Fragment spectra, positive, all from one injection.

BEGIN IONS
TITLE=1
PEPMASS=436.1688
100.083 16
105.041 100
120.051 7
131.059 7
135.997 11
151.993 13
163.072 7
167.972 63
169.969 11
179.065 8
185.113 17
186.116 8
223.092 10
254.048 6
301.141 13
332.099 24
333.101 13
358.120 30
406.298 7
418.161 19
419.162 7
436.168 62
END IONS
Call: Mass differences fit C6H6 to 358.120. No confident formula. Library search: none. Observed at 4.9 min.

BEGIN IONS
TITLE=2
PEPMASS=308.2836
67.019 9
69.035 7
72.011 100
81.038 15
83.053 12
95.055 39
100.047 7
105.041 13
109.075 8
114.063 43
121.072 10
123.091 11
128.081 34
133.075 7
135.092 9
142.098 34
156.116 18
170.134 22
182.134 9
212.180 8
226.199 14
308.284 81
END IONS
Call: No confident formula. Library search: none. Observed at 4.5 min.

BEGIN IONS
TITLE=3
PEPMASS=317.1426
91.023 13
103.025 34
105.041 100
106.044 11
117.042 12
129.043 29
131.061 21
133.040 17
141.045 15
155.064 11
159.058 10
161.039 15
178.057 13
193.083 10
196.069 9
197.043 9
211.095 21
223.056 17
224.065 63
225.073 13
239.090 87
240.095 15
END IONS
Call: By mass alone: 141.045 C9H5N2+, 131.061 C8H7N2+. No confident formula. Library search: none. Observed at 3.1 min.

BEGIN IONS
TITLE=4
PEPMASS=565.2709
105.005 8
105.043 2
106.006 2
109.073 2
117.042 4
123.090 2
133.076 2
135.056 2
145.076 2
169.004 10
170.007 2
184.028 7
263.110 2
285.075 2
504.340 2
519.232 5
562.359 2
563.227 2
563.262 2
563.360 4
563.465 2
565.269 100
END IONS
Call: By mass alone: 145.076 C9H9N2+, 133.076 C8H9N2+. No confident formula. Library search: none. Observed at 5.3 min.

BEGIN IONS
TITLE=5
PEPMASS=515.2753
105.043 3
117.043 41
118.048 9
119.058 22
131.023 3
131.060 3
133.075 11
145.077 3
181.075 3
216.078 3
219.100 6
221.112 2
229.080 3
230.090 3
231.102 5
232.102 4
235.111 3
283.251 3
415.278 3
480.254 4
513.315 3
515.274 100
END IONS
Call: By mass alone: 145.077 C9H9N2+, 133.075 C8H9N2+, 131.060 C8H7N2+. No confident formula. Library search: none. Observed at 5.3 min.

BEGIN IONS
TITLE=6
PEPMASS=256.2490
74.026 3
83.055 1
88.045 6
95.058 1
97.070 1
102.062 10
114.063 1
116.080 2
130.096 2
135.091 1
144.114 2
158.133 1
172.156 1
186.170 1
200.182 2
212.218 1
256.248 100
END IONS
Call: By mass alone: 172.156 C7H18N5+. No confident formula. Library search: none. Observed at 5.7 min.

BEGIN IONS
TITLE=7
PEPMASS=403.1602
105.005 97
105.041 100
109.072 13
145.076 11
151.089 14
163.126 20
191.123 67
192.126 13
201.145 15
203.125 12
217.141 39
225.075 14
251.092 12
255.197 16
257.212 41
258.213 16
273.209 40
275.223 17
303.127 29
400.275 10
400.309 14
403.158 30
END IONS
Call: By mass alone: 145.076 C9H9N2+. No confident formula. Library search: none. Observed at 3.6 min.

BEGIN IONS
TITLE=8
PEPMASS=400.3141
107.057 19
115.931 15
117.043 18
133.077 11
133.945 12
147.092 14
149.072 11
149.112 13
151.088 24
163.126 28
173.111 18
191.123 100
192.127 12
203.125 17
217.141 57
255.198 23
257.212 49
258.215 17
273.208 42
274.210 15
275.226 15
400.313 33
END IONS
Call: By mass alone: 147.092 C9H11N2+. No confident formula. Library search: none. Observed at 3.6 min.

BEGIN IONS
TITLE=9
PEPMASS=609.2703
475.210 2 C29H31O6+
476.218 3 C29H32O6+•
477.219 4
485.233 4 C31H33O5+
503.241 5 C31H35O6+
515.244 4 C32H35O6+ (C2H6O4 lost)
521.255 3 C31H37O7+ (C3H4O3 lost)
531.238 11 C32H35O7+ (C2H6O3 lost)
532.236 4
548.237 2
549.249 7 C32H37O8+ (C2H4O2 lost)
550.255 10 C32H38O8+•
551.258 5
559.230 10
560.235 4
563.264 3 C33H39O8+ (CH2O2 lost)
577.239 7
591.261 18 C34H39O9+ (H2O lost)
592.265 10 C34H40O9+•
607.256 4
607.351 2
609.270 100 precursor
END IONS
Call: Best ion formula, uncertain: C34H41O10+. Estimated probability 0.55. Observed at 4.3 min.
Structure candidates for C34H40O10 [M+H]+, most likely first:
- Scortechinone R, C=C(C)C(O)Cc1c(O)c2c(c3c1OC(C)C3(C)C)OC13C(=CC4(OC)CC1C(C)(C)OC3(CC=C(C)C(=O)O)C4=O)C2=O 0.22
- something else 0.78

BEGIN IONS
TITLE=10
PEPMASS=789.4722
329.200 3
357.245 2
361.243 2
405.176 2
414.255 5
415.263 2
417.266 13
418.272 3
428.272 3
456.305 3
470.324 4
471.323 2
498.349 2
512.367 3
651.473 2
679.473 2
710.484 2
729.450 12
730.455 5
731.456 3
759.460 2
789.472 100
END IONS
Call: Mass differences fit CH2O to 759.460, C2H4O2 to 729.450. No confident formula. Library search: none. Observed at 3.2 min.

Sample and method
Species: Moorena bouillonii
Mass spectrometer: impact HD
Study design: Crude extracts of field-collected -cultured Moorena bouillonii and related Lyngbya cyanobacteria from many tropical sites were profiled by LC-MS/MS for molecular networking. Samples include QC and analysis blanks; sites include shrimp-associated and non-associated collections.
Run details: material: cyanobacterial biomass; extract: dichloromethane-methanol (2:1); latitude and longitude as deposited: 13.44 N, 144.64 E; setting: Guam; shrimp association: nonshrimp
Study: Moorena bouillonii extracts
Repository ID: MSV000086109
